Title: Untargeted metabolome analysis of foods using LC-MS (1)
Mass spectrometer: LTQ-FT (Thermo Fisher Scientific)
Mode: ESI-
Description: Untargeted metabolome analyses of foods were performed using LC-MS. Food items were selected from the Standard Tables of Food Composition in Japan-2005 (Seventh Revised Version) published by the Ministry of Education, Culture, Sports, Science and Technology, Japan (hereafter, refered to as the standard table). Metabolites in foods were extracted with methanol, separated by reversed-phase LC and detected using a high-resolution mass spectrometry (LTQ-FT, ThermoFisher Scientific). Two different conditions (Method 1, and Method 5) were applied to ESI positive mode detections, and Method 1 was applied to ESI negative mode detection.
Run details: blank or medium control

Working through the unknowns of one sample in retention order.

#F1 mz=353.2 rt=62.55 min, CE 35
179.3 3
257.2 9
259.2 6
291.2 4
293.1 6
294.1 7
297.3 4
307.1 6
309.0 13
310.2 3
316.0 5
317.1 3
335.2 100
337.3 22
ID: Ion formula probably C23H29O3-. The call may need more than this one scan.

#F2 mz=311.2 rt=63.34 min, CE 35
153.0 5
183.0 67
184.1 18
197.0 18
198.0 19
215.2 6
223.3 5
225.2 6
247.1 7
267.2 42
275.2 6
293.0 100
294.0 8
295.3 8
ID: Ion formula probably C17H27O3S-. The call may need more than this one scan.

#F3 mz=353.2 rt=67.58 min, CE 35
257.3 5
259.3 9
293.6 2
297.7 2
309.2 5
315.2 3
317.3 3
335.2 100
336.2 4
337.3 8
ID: Ion formula probably C23H29O3-. The call may need more than this one scan.

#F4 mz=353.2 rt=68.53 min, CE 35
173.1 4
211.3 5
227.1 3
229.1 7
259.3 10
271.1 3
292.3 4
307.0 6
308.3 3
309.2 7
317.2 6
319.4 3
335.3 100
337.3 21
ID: Ion formula probably C23H29O3-. The call may need more than this one scan.

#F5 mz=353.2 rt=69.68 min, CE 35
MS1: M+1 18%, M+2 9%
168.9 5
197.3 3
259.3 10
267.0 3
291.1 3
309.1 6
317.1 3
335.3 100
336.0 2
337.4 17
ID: Ion formula probably C23H29O3-. The call may need more than this one scan.

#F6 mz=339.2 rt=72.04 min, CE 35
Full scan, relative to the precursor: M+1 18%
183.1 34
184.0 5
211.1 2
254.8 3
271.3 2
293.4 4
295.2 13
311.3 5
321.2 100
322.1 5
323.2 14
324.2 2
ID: Ion formula probably C23H31O2-. The call may need more than this one scan.

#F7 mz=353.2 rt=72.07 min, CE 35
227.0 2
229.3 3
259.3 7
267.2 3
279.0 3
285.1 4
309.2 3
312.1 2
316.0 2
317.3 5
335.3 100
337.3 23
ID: Ion formula probably C23H29O3-. The call may need more than this one scan.

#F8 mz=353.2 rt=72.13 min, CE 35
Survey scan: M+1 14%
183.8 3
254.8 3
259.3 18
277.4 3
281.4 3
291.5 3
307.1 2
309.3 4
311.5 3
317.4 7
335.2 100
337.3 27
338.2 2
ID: Ion formula probably C23H29O3-. The call may need more than this one scan.

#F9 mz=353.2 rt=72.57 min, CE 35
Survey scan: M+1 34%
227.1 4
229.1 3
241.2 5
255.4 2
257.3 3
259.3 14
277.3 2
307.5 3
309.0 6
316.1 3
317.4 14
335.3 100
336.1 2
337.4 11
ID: Ion formula probably C23H29O3-. The call may need more than this one scan.

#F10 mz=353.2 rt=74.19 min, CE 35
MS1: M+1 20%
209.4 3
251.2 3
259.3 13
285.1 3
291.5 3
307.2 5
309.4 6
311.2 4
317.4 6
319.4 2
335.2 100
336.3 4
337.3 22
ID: Ion formula probably C23H29O3-. The call may need more than this one scan.

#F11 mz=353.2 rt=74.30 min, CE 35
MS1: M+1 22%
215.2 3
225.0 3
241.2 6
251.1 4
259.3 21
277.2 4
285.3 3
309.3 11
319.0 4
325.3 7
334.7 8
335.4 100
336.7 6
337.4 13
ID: Ion formula probably C23H29O3-. The call may need more than this one scan.

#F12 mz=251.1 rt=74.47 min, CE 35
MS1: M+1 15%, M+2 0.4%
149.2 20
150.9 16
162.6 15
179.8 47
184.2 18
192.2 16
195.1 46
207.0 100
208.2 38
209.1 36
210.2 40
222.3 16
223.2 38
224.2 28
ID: Ion formula probably C16H11O3-. This scan alone may not settle the call.

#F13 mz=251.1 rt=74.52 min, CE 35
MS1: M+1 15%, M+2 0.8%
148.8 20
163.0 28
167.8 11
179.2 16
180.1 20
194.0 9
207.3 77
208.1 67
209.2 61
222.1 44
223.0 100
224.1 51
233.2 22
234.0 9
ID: Ion formula probably C16H11O3-. This scan alone may not settle the call.

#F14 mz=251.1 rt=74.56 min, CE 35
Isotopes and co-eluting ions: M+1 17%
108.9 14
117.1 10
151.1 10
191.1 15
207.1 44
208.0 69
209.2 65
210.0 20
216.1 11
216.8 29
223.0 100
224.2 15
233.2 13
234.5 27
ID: Ion formula probably C16H11O3-. This scan alone may not settle the call.

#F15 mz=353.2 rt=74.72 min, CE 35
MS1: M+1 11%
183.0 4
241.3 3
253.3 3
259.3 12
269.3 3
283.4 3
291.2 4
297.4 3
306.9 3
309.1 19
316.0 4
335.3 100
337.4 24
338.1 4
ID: Ion formula probably C23H29O3-. The call may need more than this one scan.

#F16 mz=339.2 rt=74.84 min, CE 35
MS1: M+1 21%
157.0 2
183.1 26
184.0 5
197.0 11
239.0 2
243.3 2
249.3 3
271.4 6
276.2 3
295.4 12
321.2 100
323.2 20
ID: Ion formula probably C23H31O2-. The call may need more than this one scan.

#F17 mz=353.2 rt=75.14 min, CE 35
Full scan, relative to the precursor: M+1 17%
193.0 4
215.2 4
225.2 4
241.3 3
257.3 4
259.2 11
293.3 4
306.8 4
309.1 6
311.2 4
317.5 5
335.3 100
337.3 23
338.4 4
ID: Ion formula probably C23H29O3-. The call may need more than this one scan.

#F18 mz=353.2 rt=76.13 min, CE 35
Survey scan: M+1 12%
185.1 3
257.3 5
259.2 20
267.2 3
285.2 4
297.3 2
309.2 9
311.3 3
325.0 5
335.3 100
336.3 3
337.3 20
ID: Ion formula probably C23H29O3-. The call may need more than this one scan.

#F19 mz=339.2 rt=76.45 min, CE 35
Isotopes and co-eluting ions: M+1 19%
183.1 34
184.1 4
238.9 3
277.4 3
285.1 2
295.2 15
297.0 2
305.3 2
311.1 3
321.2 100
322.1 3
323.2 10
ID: Ion formula probably C23H31O2-. The call may need more than this one scan.

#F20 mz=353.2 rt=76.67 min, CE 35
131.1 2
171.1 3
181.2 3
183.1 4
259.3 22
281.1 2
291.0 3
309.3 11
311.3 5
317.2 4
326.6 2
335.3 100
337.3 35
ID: Ion formula probably C23H29O3-. The call may need more than this one scan.

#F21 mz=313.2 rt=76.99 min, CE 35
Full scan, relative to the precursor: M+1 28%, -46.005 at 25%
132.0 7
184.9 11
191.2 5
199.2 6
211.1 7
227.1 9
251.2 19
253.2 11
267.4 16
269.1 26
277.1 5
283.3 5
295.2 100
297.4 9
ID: Ion formula probably C18H33O4-. The call may need more than this one scan.

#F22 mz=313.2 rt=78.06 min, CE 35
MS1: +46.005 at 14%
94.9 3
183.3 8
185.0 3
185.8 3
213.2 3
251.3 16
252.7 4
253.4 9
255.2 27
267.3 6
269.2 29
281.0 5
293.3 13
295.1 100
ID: Ion formula probably C18H33O4-. The call may need more than this one scan.

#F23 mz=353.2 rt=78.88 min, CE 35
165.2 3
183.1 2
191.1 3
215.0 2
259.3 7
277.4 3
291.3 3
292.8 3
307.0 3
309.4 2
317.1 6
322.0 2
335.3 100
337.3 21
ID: Ion formula probably C23H29O3-. The call may need more than this one scan.

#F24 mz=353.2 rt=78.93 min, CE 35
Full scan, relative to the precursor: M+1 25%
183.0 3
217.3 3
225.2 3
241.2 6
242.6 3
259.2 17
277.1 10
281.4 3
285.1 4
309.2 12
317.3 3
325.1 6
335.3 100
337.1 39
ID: Ion formula probably C23H29O3-. The call may need more than this one scan.

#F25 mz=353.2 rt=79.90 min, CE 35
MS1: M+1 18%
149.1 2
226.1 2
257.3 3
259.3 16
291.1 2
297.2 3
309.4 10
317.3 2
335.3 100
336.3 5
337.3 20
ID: Ion formula probably C23H29O3-. The call may need more than this one scan.

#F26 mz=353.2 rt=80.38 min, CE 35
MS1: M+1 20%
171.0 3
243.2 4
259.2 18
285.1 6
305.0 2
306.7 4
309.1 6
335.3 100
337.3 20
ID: Ion formula probably C23H29O3-. The call may need more than this one scan.

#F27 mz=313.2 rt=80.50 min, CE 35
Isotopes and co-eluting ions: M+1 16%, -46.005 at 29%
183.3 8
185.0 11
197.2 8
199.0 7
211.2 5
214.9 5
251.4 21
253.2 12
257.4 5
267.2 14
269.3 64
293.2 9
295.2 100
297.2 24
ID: Ion formula probably C18H33O4-. The call may need more than this one scan.

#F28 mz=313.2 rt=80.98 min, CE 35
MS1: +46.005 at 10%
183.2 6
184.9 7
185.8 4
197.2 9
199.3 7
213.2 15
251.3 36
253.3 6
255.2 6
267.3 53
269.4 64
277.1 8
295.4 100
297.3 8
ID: Ion formula probably C18H33O4-. The call may need more than this one scan.

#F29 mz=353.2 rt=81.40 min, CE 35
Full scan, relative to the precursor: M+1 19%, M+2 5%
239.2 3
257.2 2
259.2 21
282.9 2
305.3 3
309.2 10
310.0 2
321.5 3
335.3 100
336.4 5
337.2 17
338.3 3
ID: Ion formula probably C23H29O3-. The call may need more than this one scan.
